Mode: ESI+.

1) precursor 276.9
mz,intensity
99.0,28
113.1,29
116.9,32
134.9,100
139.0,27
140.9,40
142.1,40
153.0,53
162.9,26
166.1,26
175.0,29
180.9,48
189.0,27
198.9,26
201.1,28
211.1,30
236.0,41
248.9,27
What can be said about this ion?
Likely inorganic or metal-containing ion. RT 120 s.

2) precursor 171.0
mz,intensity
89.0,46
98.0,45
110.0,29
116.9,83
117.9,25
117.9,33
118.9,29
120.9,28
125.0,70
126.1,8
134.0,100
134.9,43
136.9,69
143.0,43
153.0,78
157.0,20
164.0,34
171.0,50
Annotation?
Likely inorganic or metal-containing ion. RT 120 s.

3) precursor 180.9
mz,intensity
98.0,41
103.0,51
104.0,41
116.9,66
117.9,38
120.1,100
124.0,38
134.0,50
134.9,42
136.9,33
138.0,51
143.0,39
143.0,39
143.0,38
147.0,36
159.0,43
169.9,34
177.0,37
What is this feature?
Likely inorganic or metal-containing ion. RT 121 s.

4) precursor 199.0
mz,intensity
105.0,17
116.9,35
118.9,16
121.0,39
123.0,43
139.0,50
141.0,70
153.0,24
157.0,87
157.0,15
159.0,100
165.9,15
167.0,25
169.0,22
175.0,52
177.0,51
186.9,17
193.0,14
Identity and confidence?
Likely inorganic or metal-containing ion. RT 129 s.

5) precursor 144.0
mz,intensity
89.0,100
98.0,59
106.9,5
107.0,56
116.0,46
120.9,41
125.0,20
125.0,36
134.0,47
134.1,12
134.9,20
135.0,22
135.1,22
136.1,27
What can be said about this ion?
Likely inorganic or metal-containing ion. RT 130 s.

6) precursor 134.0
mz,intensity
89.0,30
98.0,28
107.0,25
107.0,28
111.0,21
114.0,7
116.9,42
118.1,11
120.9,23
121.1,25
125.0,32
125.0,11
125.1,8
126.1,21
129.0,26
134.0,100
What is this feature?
Likely inorganic or metal-containing ion. RT 130 s.

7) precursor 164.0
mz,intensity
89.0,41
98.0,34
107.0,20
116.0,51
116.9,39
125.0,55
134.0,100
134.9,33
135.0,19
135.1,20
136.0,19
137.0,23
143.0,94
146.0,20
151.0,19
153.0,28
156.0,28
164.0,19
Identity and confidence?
Likely inorganic or metal-containing ion. RT 130 s.

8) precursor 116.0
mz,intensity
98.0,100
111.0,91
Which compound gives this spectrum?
Likely inorganic or metal-containing ion. This scan alone may not settle the call. RT 133 s.

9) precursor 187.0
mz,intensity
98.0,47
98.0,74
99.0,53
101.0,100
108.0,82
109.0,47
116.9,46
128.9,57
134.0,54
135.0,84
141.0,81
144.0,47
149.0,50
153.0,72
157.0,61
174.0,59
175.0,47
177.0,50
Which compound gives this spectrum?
Likely inorganic or metal-containing ion. RT 135 s.

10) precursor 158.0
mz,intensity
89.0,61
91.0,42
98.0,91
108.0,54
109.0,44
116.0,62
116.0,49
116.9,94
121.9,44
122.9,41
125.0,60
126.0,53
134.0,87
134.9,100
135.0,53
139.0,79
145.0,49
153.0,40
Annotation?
Likely inorganic or metal-containing ion. RT 136 s.

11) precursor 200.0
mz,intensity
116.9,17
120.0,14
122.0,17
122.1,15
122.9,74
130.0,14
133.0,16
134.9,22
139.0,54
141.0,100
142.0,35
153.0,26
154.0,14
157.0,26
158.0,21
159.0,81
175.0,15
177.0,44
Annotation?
Likely inorganic or metal-containing ion. RT 137 s.

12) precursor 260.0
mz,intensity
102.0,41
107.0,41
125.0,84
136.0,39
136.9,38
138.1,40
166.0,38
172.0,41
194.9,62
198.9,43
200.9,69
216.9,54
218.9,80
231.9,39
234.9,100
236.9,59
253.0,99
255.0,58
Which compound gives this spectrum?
Likely inorganic or metal-containing ion. RT 139 s.

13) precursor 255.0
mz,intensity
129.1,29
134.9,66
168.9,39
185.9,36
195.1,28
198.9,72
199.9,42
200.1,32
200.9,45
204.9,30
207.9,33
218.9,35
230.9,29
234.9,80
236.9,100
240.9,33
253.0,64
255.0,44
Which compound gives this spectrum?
Likely inorganic or metal-containing ion. RT 139 s.

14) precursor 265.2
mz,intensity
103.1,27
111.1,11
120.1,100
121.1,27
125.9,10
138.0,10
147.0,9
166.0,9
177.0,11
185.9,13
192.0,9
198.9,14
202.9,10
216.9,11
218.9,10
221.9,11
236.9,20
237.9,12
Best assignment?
Tentatively Phenylalanylvaline, CC(C)C(NC(=O)C(N)Cc1ccccc1)C(=O)O or a related isomer (C14H20N2O3, [M+H]+). RT 141 s.

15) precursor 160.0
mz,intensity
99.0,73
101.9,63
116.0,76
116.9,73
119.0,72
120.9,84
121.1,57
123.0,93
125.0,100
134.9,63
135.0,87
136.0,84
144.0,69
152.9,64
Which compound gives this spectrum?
Likely inorganic or metal-containing ion. RT 143 s.

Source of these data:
Organism: Homo sapiens
MS platform: maXis
Study design: Longitudinal sputum samples from cystic fibrosis patients were profiled by untargeted LC-MS/MS to see how the sputum metabolome changes through pulmonary exacerbation, treatment and stable periods. The design also examines patient-to-patient variation, including one patient followed over several exacerbations.
Material: sputum
Clinical group: cystic fibrosis
Method: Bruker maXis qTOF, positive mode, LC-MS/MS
Extract: ethyl acetate then methanol
Project: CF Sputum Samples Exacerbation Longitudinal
Tags: cystic fibrosis, sputum
